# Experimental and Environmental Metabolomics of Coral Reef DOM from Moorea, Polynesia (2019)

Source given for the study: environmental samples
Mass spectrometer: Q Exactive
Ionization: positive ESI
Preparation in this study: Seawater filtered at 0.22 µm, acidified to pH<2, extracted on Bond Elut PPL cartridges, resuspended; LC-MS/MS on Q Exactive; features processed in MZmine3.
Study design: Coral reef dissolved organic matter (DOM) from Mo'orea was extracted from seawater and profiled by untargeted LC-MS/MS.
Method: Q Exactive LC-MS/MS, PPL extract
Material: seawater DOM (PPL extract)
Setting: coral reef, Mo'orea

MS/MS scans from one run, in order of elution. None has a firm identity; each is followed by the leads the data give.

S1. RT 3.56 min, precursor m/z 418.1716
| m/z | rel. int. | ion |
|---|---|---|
| 201.1120 | 100 | C10H17O4+ |
| 129.0548 | 51 | C6H9O3+ |
| 111.0441 | 38 | C6H7O2+ |
| 147.0653 | 33 | C6H11O4+ |
| 401.2173 | 28 |  |
| 183.1017 | 25 | C10H15O3+ |
| 365.1231 | 25 | C18H21O8+ loss of 2 H2O + NH3 |
| 337.1286 | 23 | C17H21O7+ loss of CH7NO3 |
| 383.1371 | 22 |  |
| 101.0598 | 18 | C5H9O2+ |
| 319.1173 | 16 | C17H19O6+ loss of CH9NO4 |
| 337.0915 | 11 | C16H17O8+ loss of C2H11NO2 |
| 347.1132 | 11 | C18H19O7+ loss of H9NO3 |
| 291.1230 | 11 | C16H19O5+ |
| 329.1597 | 10 | C16H25O7+ loss of C2H3NO3 |
| 301.1068 | 10 | C17H17O5+ |
| 383.0959 | 10 |  |
| 355.1032 | 9 | C16H19O9+ loss of C2H9NO |
| 273.1126 | 8 | C16H17O4+ |
| 87.0442 | 8 | C4H7O2+ |
| 277.1077 | 8 | C15H17O5+ |
| 323.1133 | 7 | C16H19O7+ loss of C2H9NO3 |
| 231.1021 | 7 |  |
| 355.1380 | 7 | C17H23O8+ loss of CH5NO2 |
| 365.0859 | 7 |  |
| 201.0920 | 6 | C13H13O2+ |
| 83.0493 | 6 | C5H7O+ |
| 229.1221 | 6 | C15H17O2+ |
Call: C18H28NO10+; most likely C18H24O10 as [M+NH4]+. No structure assigned. This scan alone may not settle the call. Confidence 0.88.

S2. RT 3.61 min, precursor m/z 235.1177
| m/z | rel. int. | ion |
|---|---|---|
| 173.0809 | 100 | C8H13O4+ loss of C2H6O2 |
| 217.1072 | 53 | C10H17O5+ loss of H2O |
| 155.0703 | 52 | C8H11O3+ loss of C2H8O3 |
| 111.0441 | 46 | C6H7O2+ |
| 101.0598 | 31 | C5H9O2+ |
| 129.0546 | 28 | C6H9O3+ |
| 83.0493 | 11 | C5H7O+ |
| 147.0652 | 10 | C6H11O4+ loss of C4H8O2 |
| 199.0965 | 7 | C10H15O4+ loss of 2 H2O |
| 89.0598 | 7 | C4H9O2+ |
| 107.0703 | 4 | C4H11O3+ |
| 203.1179 | 4 |  |
| 85.0649 | 2 |  |
| 127.0754 | 2 |  |
| 89.0234 | 1 |  |
Call: [M+H]+ of C10H18O6; best candidate, uncertain: 6-[2-(2-hydroxyethoxy)ethoxy]-6-oxohexanoic acid, O=C(O)CCCCC(=O)OCCOCCO. Likely class: Hydroxy acids and derivatives. Confidence 0.53.
Structure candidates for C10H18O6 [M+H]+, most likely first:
6-[2-(2-hydroxyethoxy)ethoxy]-6-oxohexanoic acid, O=C(O)CCCCC(=O)OCCOCCO (53%)
bis(2-hydroxyethyl) hexanedioate, O=C(CCCCC(=O)OCCO)OCCO (18%)
not listed (29%)

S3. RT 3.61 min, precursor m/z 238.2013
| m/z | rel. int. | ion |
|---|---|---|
| 107.0704 | 100 | C4H11O3+ |
| 193.1436 | 92 | C9H21O4+ loss of C2H7N |
| 117.0910 | 89 | C6H13O2+ |
| 89.0598 | 73 | C4H9O2+ |
| 115.0755 | 58 | C6H11O2+ |
| 220.0976 | 51 |  |
| 131.0705 | 48 |  |
| 87.0444 | 48 | C4H7O2+ |
| 192.1013 | 39 |  |
| 85.0651 | 31 | C5H9O+ |
| 178.0869 | 28 |  |
| 220.1336 | 22 |  |
| 203.0723 | 18 |  |
| 173.1180 | 18 |  |
| 164.0708 | 16 |  |
| 111.0442 | 15 |  |
| 220.1703 | 14 |  |
| 203.1284 | 13 |  |
| 79.0545 | 13 | C6H7+ |
| 121.0650 | 12 |  |
| 83.0492 | 12 | C5H7O+ |
| 220.0611 | 12 |  |
| 210.1132 | 12 |  |
| 97.0652 | 12 | C6H9O+ |
| 221.0819 | 12 |  |
| 164.1066 | 12 |  |
| 178.0496 | 12 |  |
| 119.0708 | 10 | C5H11O3+ |
Call: C11H28NO4+; most likely C11H24O4 as [M+NH4]+. No structure assigned. This scan alone may not settle the call. Confidence 0.76.

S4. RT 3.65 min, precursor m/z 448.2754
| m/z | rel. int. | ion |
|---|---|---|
| 87.0442 | 100 | C4H7O2+ |
| 89.0598 | 21 | C4H9O2+ |
| 131.0704 | 15 | C6H11O3+ |
| 113.0598 | 14 | C6H9O2+ |
| 133.0860 | 12 | C6H13O3+ |
| 175.0967 | 6 | C8H15O4+ |
| 219.1226 | 6 | C10H19O5+ |
| 395.2272 | 6 | C18H35O9+ loss of 2 H2O + NH3 |
| 95.0493 | 5 | C6H7O+ |
| 177.1124 | 4 | C8H17O4+ |
| 157.0861 | 4 | C8H13O3+ |
| 117.0910 | 3 |  |
| 395.1352 | 3 |  |
| 349.1263 | 2 |  |
| 201.1126 | 2 |  |
| 139.0754 | 2 |  |
| 367.1014 | 2 |  |
| 377.1230 | 2 |  |
| 431.1389 | 2 |  |
| 331.1173 | 1 |  |
| 283.1742 | 1 |  |
| 303.1212 | 1 |  |
| 367.1404 | 1 |  |
| 97.0648 | 1 |  |
| 413.1457 | 1 |  |
| 321.0964 | 1 |  |
| 261.0750 | 1 |  |
| 289.1072 | 1 |  |
Call: Ion formula probably C18H42NO11+. Confidence 0.66.

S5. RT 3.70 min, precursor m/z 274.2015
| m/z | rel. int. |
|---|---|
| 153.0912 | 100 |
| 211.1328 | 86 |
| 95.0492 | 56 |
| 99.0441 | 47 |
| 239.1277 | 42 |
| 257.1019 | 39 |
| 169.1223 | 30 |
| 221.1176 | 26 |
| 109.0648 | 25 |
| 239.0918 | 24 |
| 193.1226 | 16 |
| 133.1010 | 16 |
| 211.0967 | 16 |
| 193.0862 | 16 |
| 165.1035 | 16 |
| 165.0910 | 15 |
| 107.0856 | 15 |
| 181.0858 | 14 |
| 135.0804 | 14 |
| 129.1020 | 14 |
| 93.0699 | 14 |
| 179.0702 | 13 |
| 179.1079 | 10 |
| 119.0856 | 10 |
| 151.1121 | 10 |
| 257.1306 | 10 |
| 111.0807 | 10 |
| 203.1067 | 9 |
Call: Ion formula C14H28NO4+; adduct and structure open. This scan alone may not settle the call.

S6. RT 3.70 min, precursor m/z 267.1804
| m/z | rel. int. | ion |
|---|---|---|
| 89.0598 | 100 | C4H9O2+ |
| 151.0968 | 49 | C6H15O4+ |
| 133.0860 | 38 | C6H13O3+ |
| 249.1238 | 27 |  |
| 250.1065 | 24 |  |
| 231.1368 | 24 |  |
| 222.1118 | 24 |  |
| 109.0648 | 19 | C7H9O+ |
| 107.0856 | 19 | C8H11+ |
| 189.1275 | 17 |  |
| 121.1013 | 17 | C9H13+ |
| 209.1176 | 16 |  |
| 221.1300 | 15 |  |
| 161.0963 | 14 |  |
| 204.1023 | 13 |  |
| 191.1064 | 13 |  |
| 121.0651 | 13 | C8H9O+ |
| 124.0758 | 12 |  |
| 231.1017 | 12 |  |
| 119.0855 | 12 | C9H11+ |
| 151.0754 | 12 | C9H11O2+ |
| 147.0805 | 12 |  |
| 99.0442 | 12 | C5H7O2+ |
| 117.0913 | 12 | C6H13O2+ |
| 135.0804 | 12 | C9H11O+ |
| 95.0856 | 12 | C7H11+ |
| 97.0649 | 11 | C6H9O+ |
| 203.1062 | 11 |  |
Call: C12H27O6+; most likely C12H26O6 as [M+H]+. No structure assigned. Confidence 0.76.

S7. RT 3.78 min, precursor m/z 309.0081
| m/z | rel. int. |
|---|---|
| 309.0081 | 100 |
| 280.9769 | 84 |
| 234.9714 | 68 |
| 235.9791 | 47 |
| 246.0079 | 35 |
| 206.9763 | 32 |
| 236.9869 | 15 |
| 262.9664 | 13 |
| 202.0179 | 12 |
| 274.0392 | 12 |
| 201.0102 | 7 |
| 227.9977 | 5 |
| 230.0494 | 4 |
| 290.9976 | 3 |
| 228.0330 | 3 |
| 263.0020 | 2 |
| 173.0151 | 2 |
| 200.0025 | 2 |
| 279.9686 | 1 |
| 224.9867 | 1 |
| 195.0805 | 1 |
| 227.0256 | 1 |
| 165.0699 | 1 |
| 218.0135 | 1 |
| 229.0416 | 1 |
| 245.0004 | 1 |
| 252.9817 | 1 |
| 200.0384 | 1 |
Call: Likely iron adduct ion: FeC15H11NO3+. Confidence 0.60.

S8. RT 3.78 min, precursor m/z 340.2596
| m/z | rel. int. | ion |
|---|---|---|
| 322.2491 | 100 | C18H32N3O2+ loss of H2O |
| 340.2595 | 91 | C18H34N3O3+ precursor |
| 209.1650 | 51 | C12H21N2O+ |
| 114.0915 | 21 | C6H12NO+ |
| 227.1759 | 20 | C12H23N2O2+ |
| 96.0808 | 18 | C6H10N+ |
| 280.8823 | 9 |  |
| 113.1072 | 9 | C6H13N2+ |
| 322.1285 | 8 |  |
| 323.1495 | 8 |  |
| 305.1390 | 7 |  |
| 323.1139 | 7 |  |
| 226.1918 | 6 | C12H24N3O+ |
| 295.1647 | 5 |  |
| 305.1026 | 5 |  |
| 209.1295 | 5 | C11H17N2O2+ |
| 322.1705 | 5 |  |
| 287.1279 | 4 |  |
| 86.0602 | 4 |  |
| 259.1328 | 3 |  |
| 277.1461 | 3 |  |
| 124.0755 | 3 |  |
| 152.0704 | 3 |  |
| 294.1342 | 3 |  |
| 133.0863 | 3 |  |
| 304.1184 | 3 |  |
| 304.1561 | 3 |  |
| 259.0962 | 2 |  |
Call: [M+H]+ of C18H33N3O3; best candidate, uncertain: O=C1CCCCCNC(=O)CCCCCNC(=O)CCCCCN1. Likely class: Lactams. Confidence 0.67.
Structure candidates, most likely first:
O=C1CCCCCNC(=O)CCCCCNC(=O)CCCCCN1 as [M+H]+ (67%)
6-[6-(6-aminohexanoylamino)hexanoylamino]hexanoic acid, NCCCCCC(=O)NCCCCCC(=O)NCCCCCC(=O)O as [M+H-H2O]+ (3%)
not listed (30%)

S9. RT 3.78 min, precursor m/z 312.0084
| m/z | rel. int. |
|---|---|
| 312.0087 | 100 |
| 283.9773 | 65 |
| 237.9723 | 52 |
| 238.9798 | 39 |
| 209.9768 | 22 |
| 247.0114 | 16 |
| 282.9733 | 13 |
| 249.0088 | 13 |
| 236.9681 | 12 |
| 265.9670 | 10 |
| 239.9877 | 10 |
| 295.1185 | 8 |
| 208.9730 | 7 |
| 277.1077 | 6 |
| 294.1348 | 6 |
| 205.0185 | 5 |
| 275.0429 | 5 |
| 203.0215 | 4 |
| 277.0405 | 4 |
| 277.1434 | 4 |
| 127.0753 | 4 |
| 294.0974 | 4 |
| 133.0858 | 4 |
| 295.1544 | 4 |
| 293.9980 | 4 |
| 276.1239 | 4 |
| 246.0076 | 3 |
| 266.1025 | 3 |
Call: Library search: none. Formula candidates: C13H11ClNO4S+ 0.17. Mass differences fit C2H4 to 283.9773, C2H6O to 265.9670.

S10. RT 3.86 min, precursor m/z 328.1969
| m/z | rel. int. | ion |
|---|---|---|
| 117.0547 | 100 | C5H9O3+ |
| 89.0598 | 28 | C4H9O2+ |
| 311.1738 | 17 |  |
| 133.0860 | 17 | C6H13O3+ |
| 328.1938 | 10 | C13H30NO8+ precursor |
| 293.1389 | 9 |  |
| 161.0811 | 8 | C7H13O4+ |
| 293.1032 | 7 |  |
| 177.1131 | 7 | C8H17O4+ |
| 311.1127 | 7 |  |
| 87.0442 | 6 | C4H7O2+ |
| 275.1278 | 6 |  |
| 275.0919 | 4 |  |
| 247.0962 | 4 |  |
| 265.1075 | 4 |  |
| 103.0391 | 4 |  |
| 103.0755 | 3 |  |
| 131.0705 | 3 |  |
| 247.1339 | 3 |  |
| 203.1067 | 3 |  |
| 310.1283 | 3 |  |
| 173.0968 | 3 |  |
| 119.0856 | 3 |  |
| 257.1171 | 2 |  |
| 219.1015 | 2 |  |
| 233.1179 | 2 |  |
| 175.0971 | 2 |  |
| 229.1229 | 2 |  |
Call: Tentatively COC(=O)COCCOCCOCCOCCOCCO or a related isomer (C13H26O8, [M+NH4]+). Confidence 0.52.
Structure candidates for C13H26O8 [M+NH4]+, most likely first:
COC(=O)COCCOCCOCCOCCOCCO (24%)
not listed (76%)

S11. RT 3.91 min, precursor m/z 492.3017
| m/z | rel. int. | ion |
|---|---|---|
| 87.0442 | 100 | C4H7O2+ |
| 89.0599 | 29 | C4H9O2+ |
| 133.0860 | 19 | C6H13O3+ |
| 113.0598 | 19 | C6H9O2+ |
| 131.0704 | 13 | C6H11O3+ |
| 95.0493 | 7 | C6H7O+ |
| 175.0965 | 6 | C8H15O4+ |
| 177.1122 | 6 | C8H17O4+ |
| 157.0856 | 5 | C8H13O3+ |
| 117.0912 | 4 |  |
| 439.2545 | 4 |  |
| 139.0753 | 3 |  |
| 219.1233 | 3 |  |
| 475.1713 | 2 |  |
| 97.0648 | 2 |  |
| 245.1393 | 2 |  |
| 201.1115 | 2 |  |
| 439.1588 | 2 |  |
| 457.1593 | 2 |  |
| 111.0442 | 2 |  |
| 99.0439 | 2 |  |
| 125.0596 | 2 |  |
| 393.1573 | 2 |  |
| 121.0656 | 1 |  |
| 83.0497 | 1 |  |
| 103.0392 | 1 |  |
| 229.0828 | 1 |  |
| 95.0856 | 1 |  |
Call: Tentatively OCCOCCOCCOCCOCCOOCCOCCOCCOCCOCCO or a related isomer (C20H42O12, [M+NH4]+). Likely class: Organooxygen compounds. Confidence 0.52.
Structure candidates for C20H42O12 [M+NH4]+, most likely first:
OCCOCCOCCOCCOCCOOCCOCCOCCOCCOCCO (20%)
not listed (80%)

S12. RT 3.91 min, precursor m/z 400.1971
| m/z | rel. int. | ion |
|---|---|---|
| 365.1237 | 100 |  |
| 347.1122 | 62 |  |
| 319.1182 | 57 | C17H19O6+ loss of C2H11NO2 |
| 337.1301 | 46 |  |
| 383.1327 | 46 |  |
| 347.1500 | 45 | C19H23O6+ loss of 2 H2O + NH3 |
| 301.1078 | 38 | C17H17O5+ loss of C2H13NO3 |
| 301.1441 | 34 | C18H21O4+ loss of CH9NO4 |
| 365.1612 | 32 |  |
| 273.1126 | 31 | C16H17O4+ |
| 329.1384 | 31 | C19H21O5+ loss of H9NO3 |
| 319.1542 | 25 | C18H23O5+ loss of CH7NO3 |
| 229.1221 | 19 |  |
| 291.1239 | 19 |  |
| 259.0967 | 18 |  |
| 99.0441 | 18 | C5H7O2+ |
| 305.1025 | 18 | C16H17O6+ loss of C3H13NO2 |
| 376.9162 | 17 |  |
| 245.1180 | 17 |  |
| 275.1288 | 16 | C16H19O4+ |
| 329.1022 | 15 |  |
| 255.1014 | 15 | C16H15O3+ |
| 257.1541 | 15 | C17H21O2+ |
| 273.1494 | 14 | C17H21O3+ |
| 241.1225 | 13 | C16H17O2+ |
| 231.1017 | 13 |  |
| 283.1339 | 13 | C18H19O3+ |
| 323.1138 | 13 |  |
Call: C19H30NO8+; most likely C19H26O8 as [M+NH4]+. No structure assigned. Confidence 0.92.

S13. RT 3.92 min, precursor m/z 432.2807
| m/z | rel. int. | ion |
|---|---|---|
| 89.0598 | 100 | C4H9O2+ (*CCOCCO) |
| 133.0860 | 75 | C6H13O3+ (*CCOCCOCCO) |
| 415.2543 | 22 | C18H39O10+ loss of NH3 |
| 177.1123 | 20 | C8H17O4+ (*CCOCCOCCOCCO) |
| 87.0442 | 6 | C4H7O2+ |
| 221.1386 | 4 |  |
| 371.2283 | 3 |  |
| 131.0705 | 2 |  |
| 327.2019 | 2 |  |
| 283.1755 | 2 |  |
| 107.0705 | 2 |  |
| 239.1495 | 2 |  |
| 175.0970 | 1 |  |
| 379.1423 | 1 |  |
Call: Likely Nonaethylene glycol, OCCOCCOCCOCCOCCOCCOCCOCCOCCO (C18H38O10, [M+NH4]+). Confidence 0.88.
Structure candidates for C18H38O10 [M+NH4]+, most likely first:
Nonaethylene glycol, OCCOCCOCCOCCOCCOCCOCCOCCOCCO (88%)
not listed (12%)

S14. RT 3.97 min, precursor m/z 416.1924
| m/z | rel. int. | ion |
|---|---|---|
| 99.0442 | 100 | C5H7O2+ |
| 89.0599 | 16 | C4H9O2+ |
| 195.1230 | 12 | C8H19O5+ |
| 133.0861 | 12 | C6H13O3+ |
| 205.1071 | 9 | C9H17O5+ |
| 117.0548 | 7 | C5H9O3+ |
| 161.0812 | 7 | C7H13O4+ |
| 335.1133 | 5 | C17H19O7+ loss of C2H11NO2 |
| 249.1332 | 5 | C11H21O6+ |
| 381.1138 | 5 |  |
| 399.2180 | 4 |  |
| 363.1049 | 4 |  |
| 381.1598 | 4 |  |
| 363.1461 | 4 |  |
| 317.1387 | 4 |  |
| 239.1493 | 4 |  |
| 345.1344 | 3 |  |
| 317.1026 | 3 |  |
| 335.1498 | 3 |  |
| 399.1251 | 3 |  |
| 177.1122 | 3 |  |
| 289.1077 | 3 |  |
| 299.1289 | 2 |  |
| 353.1242 | 2 |  |
| 271.1335 | 2 |  |
| 245.1174 | 2 |  |
| 307.1187 | 2 |  |
| 345.0976 | 2 |  |
Call: Ion formula probably C19H30NO9+. Confidence 0.75.

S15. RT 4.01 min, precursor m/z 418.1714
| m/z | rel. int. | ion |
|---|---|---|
| 201.1121 | 100 | C10H17O4+ |
| 129.0546 | 59 | C6H9O3+ |
| 111.0443 | 44 | C6H7O2+ |
| 147.0654 | 37 | C6H11O4+ |
| 401.2178 | 30 |  |
| 183.1016 | 28 | C10H15O3+ |
| 383.1343 | 27 | C18H23O9+ loss of H2O + NH3 |
| 365.1237 | 24 | C18H21O8+ loss of 2 H2O + NH3 |
| 337.1286 | 23 | C17H21O7+ loss of CH7NO3 |
| 319.1175 | 20 | C17H19O6+ loss of CH9NO4 |
| 99.0442 | 19 | C5H7O2+ |
| 101.0597 | 19 | C5H9O2+ |
| 347.1128 | 15 | C18H19O7+ loss of H9NO3 |
| 329.1614 | 13 |  |
| 355.1380 | 12 | C17H23O8+ loss of CH5NO2 |
| 301.1074 | 11 | C17H17O5+ |
| 337.0914 | 10 | C16H17O8+ loss of C2H11NO2 |
| 291.1227 | 9 | C16H19O5+ |
| 365.1605 | 9 |  |
| 273.1131 | 9 | C16H17O4+ |
| 323.1129 | 9 | C16H19O7+ loss of C2H9NO3 |
| 401.1426 | 9 |  |
| 277.1066 | 8 | C15H17O5+ |
| 255.1601 | 8 | C14H23O4+ |
| 305.1025 | 7 | C16H17O6+ |
| 231.1028 | 7 |  |
| 275.1279 | 7 | C16H19O4+ |
| 245.1171 | 7 | C15H17O3+ |
Call: C18H28NO10+; most likely C18H24O10 as [M+NH4]+. No structure assigned. This scan alone may not settle the call. Confidence 0.86.

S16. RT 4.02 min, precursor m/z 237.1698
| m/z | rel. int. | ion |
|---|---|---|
| 117.0912 | 100 | C6H13O2+ |
| 103.0754 | 54 | C5H11O2+ |
| 191.1058 | 24 |  |
| 99.0443 | 22 | C5H7O2+ |
| 177.0901 | 21 |  |
| 219.1019 | 18 |  |
| 149.0963 | 17 | C10H13O+ loss of CH12O4 |
| 131.0856 | 16 |  |
| 173.0964 | 16 |  |
| 94.0652 | 15 |  |
| 163.1118 | 14 |  |
| 145.1012 | 13 |  |
| 93.0700 | 13 | C7H9+ |
| 95.0491 | 13 | C6H7O+ |
| 173.1326 | 12 |  |
| 109.0649 | 12 | C7H9O+ |
| 121.1013 | 12 | C9H13+ |
| 133.1016 | 11 | C10H13+ |
| 135.0807 | 11 | C9H11O+ |
| 107.0856 | 11 | C8H11+ |
| 219.1375 | 11 |  |
| 121.0857 | 11 | C5H13O3+ |
| 105.0701 | 11 | C8H9+ |
| 163.0755 | 10 |  |
| 99.0807 | 10 | C6H11O+ |
| 191.0693 | 10 |  |
| 209.0928 | 10 |  |
| 159.1175 | 10 |  |
Call: C11H25O5+; most likely C11H24O5 as [M+H]+. No structure assigned. This scan alone may not settle the call. Confidence 0.90.

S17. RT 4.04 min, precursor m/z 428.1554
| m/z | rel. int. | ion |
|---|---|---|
| 393.1116 | 100 |  |
| 375.1463 | 80 |  |
| 393.1632 | 74 |  |
| 347.1122 | 73 | C18H19O7+ loss of CH7NO3 |
| 347.1500 | 60 |  |
| 411.1219 | 54 |  |
| 375.1043 | 54 |  |
| 365.1239 | 54 | C18H21O8+ loss of CH5NO2 |
| 120.0808 | 51 |  |
| 329.1388 | 48 |  |
| 357.1336 | 46 |  |
| 319.1177 | 36 | C17H19O6+ |
| 329.1020 | 35 | C18H17O6+ loss of CH9NO4 |
| 301.1441 | 32 | C18H21O4+ |
| 301.1075 | 31 | C17H17O5+ |
| 283.1326 | 30 | C18H19O3+ |
| 365.1621 | 29 |  |
| 311.1283 | 27 |  |
| 411.1693 | 27 |  |
| 287.1283 | 25 | C17H19O4+ |
| 333.1342 | 23 | C18H21O6+ loss of CH5NO4 |
| 273.1128 | 23 | C16H17O4+ |
| 229.1229 | 22 | C15H17O2+ |
| 241.1232 | 21 | C16H17O2+ |
| 303.1228 | 20 | C17H19O5+ |
| 257.1174 | 20 | C16H17O3+ |
| 255.1372 | 19 | C17H19O2+ |
| 285.1133 | 18 | C17H17O4+ |
Call: Ion formula C19H26NO10+; adduct and structure open. Confidence 0.99.

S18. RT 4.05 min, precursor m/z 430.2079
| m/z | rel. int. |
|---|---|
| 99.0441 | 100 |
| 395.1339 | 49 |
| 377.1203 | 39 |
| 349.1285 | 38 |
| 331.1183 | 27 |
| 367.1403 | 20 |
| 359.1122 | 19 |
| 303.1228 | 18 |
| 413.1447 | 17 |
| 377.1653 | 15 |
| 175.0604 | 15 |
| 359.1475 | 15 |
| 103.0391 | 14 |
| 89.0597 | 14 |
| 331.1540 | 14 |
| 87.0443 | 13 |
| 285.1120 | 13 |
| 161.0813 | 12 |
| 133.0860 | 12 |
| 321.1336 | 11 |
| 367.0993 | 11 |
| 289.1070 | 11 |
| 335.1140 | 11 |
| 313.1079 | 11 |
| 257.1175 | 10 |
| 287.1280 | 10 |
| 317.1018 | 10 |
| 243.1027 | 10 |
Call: Likely metal adduct ion. Confidence 0.71.

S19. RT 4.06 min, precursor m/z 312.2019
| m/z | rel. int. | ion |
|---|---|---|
| 87.0442 | 100 | C4H7O2+ |
| 175.0967 | 25 |  |
| 312.2021 | 14 | C13H30NO7+ precursor |
| 295.1548 | 8 |  |
| 131.0703 | 7 | C6H11O3+ |
| 263.1491 | 7 | C12H23O6+ loss of CH7NO |
| 89.0598 | 5 | C4H9O2+ |
| 277.1418 | 4 |  |
| 277.1072 | 4 |  |
| 280.1760 | 4 | C12H26NO6+ loss of CH4O |
| 259.1338 | 4 |  |
| 294.1350 | 3 |  |
| 231.1369 | 3 |  |
| 295.1201 | 3 |  |
| 99.0442 | 2 |  |
| 157.0860 | 2 |  |
| 231.1020 | 2 |  |
| 294.0988 | 2 |  |
| 249.1133 | 2 |  |
| 133.0862 | 2 |  |
| 189.0915 | 2 |  |
| 249.1500 | 2 |  |
| 95.0493 | 2 |  |
| 115.0754 | 2 |  |
| 113.0598 | 2 |  |
| 276.1239 | 1 |  |
| 294.1695 | 1 |  |
| 171.1165 | 1 |  |
Call: C13H30NO7+; most likely C13H26O7 as [M+NH4]+. No structure assigned. This scan alone may not settle the call. Confidence 0.85.
